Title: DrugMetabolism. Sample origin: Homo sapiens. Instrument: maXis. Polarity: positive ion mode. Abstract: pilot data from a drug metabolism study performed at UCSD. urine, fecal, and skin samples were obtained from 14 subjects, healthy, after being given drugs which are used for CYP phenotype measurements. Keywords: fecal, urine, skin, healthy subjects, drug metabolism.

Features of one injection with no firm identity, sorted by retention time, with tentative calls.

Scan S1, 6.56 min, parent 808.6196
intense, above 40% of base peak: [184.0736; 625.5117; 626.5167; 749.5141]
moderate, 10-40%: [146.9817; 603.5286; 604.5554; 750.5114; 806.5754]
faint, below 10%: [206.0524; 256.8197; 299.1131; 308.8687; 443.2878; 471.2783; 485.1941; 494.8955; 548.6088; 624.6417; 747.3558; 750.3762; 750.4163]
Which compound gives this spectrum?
Tentative composition C47H87NO7P+.

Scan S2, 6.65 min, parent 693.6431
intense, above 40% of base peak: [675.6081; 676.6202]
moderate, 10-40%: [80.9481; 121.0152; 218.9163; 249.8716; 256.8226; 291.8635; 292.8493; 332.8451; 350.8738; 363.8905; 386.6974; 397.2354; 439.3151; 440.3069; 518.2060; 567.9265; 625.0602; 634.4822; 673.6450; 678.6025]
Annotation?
Reads as inorganic or metal-containing ion.

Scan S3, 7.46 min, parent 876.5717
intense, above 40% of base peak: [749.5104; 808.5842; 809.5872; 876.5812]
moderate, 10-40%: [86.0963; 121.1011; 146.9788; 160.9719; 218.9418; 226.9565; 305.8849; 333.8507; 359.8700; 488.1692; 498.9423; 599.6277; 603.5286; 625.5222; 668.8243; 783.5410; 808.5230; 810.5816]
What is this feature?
Small ions: 121.1011 C9H13+, 86.0963 C5H12N+.
